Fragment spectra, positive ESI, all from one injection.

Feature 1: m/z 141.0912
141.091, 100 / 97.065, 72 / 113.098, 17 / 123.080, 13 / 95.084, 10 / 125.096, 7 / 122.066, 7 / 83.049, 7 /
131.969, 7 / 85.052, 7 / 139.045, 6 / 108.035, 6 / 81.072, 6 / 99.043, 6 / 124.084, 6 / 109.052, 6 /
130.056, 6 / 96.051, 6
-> Mass differences fit H2O to 123.080. The ion is C8H13O2+. This scan alone may not settle the call. tR 2.3 min.
Chance of each structure for C8H12O2 [M+H]+: 2-(1-methyl-2-oxocyclopentyl)acetaldehyde, CC1(CC=O)CCCC1=O (0.09); 2,2,4,4-Tetramethylcyclobutanedione, CC1(C)C(=O)C(C)(C)C1=O (0.05); 2,2-dimethyl-3-(2-oxoethyl)cyclopropane-1-carbaldehyde, CC1(C)C(C=O)C1CC=O (0.04); none of these (0.82)

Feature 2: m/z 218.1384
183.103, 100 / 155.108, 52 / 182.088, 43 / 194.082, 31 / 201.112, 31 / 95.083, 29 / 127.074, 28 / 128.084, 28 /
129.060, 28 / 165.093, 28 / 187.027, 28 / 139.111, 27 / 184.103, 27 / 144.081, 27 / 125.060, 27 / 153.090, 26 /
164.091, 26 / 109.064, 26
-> Mass differences fit NH3 to 201.112. Assigned ions: 201.112 C10H17O4+, 183.103 C10H15O3+, 164.091 C6H14NO4+, 139.111 C9H15O+, 125.060 C7H9O2+, 109.064 C7H9O+. The ion is C10H20NO4+. tR 2.3 min.

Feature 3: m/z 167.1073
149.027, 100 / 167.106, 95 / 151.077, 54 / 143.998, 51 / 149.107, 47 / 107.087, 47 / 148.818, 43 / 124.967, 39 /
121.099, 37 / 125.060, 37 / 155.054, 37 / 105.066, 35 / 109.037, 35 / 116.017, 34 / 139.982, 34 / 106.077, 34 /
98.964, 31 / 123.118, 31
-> Mass differences fit C3H6 to 125.060, CO2 to 123.118, C2H4O2 to 107.087. Fragments: 125.060 C7H9O2+, 107.087 C8H11+. Likely formula C10H14O2 ([M+H]+, ion C10H15O2+). Some main peaks are unassigned, so the spectrum may be mixed. tR 2.3 min.

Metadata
Listed for the study as a whole: Homo sapiens, environmental samples
Mass spectrometer: maXis
Preparation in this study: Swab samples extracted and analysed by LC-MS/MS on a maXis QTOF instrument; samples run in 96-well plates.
Material: house floor surface
Project: Amazon skin and environmental samples
Accession: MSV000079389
